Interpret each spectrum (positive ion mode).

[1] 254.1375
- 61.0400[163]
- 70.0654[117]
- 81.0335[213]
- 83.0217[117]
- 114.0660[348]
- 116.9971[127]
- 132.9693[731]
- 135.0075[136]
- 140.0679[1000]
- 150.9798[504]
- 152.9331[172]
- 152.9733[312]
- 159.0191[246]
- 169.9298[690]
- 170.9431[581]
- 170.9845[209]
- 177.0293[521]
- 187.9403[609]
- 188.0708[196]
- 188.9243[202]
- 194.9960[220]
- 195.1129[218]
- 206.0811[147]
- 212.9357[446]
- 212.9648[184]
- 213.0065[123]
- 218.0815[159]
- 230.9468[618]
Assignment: Ion formula probably C13H20NO4+. This ion alone may not settle the call. Some main peaks are unassigned, so the spectrum may be mixed. Elutes at 742 s.

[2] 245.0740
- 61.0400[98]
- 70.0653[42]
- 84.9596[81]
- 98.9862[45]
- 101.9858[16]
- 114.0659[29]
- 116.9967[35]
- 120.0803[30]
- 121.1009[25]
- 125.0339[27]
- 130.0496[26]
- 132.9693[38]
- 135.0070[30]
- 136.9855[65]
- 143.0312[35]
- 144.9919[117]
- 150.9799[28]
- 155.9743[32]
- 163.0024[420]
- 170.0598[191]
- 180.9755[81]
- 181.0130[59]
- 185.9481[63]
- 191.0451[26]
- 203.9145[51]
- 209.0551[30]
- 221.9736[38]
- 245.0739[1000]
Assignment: Low-mass fragments fit 130.0496 C5H8NO3+, 120.0803 C8H10N+, 114.0659 C4H8N3O+. Elutes at 742 s.

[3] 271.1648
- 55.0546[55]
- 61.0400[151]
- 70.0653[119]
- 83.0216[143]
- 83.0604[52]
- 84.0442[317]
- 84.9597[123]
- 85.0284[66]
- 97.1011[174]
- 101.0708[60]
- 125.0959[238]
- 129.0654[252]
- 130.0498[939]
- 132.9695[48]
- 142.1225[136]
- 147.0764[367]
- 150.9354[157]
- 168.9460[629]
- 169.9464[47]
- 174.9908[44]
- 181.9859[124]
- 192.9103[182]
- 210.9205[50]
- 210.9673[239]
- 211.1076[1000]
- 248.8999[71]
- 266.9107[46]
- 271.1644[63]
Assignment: C13H23N2O4+; most likely C13H22N2O4 as [M+H]+. No structure assigned. Likely class: Carboxylic acids and derivatives. Estimated probability 0.83. Elutes at 743 s.
Peaks: 271.1644: C13H23N2O4+ precursor | 211.1076: C10H15N2O3+ | 147.0764: C5H11N2O3+ | 142.1225: C8H16NO+ | 130.0498: C5H8NO3+ | 129.0654: C5H9N2O2+ | 125.0959: C8H13O+ | 101.0708: C4H9N2O+ | 97.1011: C7H13+ | 85.0284: C4H5O2+ | 84.0442: C4H6NO+ | 83.0604: C4H7N2+ | 70.0653: C4H8N+ | 55.0546: C4H7+

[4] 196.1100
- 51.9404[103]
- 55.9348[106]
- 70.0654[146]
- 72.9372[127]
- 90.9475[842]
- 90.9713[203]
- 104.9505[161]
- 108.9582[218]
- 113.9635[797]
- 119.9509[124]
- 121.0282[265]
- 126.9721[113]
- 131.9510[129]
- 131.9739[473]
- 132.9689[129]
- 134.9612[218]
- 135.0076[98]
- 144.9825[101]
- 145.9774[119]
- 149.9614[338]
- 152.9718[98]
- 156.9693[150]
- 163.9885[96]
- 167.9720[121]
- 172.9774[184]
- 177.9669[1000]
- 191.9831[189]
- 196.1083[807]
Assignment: Low-mass fragments fit 70.0654 C4H8N+. Elutes at 745 s.

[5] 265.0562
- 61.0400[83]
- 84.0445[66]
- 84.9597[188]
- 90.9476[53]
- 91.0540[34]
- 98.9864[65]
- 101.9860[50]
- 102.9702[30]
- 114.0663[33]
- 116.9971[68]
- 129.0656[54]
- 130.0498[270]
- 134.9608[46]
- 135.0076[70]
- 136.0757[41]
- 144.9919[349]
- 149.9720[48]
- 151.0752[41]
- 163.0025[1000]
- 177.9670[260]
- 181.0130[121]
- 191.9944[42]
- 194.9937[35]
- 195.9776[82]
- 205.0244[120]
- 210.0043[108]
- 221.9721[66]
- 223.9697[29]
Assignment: Low-mass fragments fit 130.0498 C5H8NO3+, 129.0656 C5H9N2O2+, 84.0445 C4H6NO+. Elutes at 746 s.

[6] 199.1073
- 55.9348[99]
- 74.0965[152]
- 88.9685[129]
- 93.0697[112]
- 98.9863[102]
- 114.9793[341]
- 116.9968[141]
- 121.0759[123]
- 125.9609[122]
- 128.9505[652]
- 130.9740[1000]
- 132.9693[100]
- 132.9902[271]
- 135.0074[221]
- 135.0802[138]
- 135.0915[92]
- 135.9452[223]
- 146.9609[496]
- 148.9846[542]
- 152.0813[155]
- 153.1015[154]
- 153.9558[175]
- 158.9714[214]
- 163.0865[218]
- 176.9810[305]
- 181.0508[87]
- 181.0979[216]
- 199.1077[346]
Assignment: Ion formula probably C9H15N2O3+. This spectrum alone may not be enough to confirm it. Some main peaks are unassigned, so the spectrum may be mixed. Elutes at 748 s.

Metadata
Organism or sample type: Homo sapiens
Acquired on: Q Exactive
Preparation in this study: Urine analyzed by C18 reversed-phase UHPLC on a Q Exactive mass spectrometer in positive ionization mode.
This injection: material: urine; clinical group: type 1 diabetes; method: C18 RP-UHPLC positive mode, Q Exactive
Data set: SEED Grants - - Urine
Keywords: GNPS, Urine, SEED Grants, Metabolomics
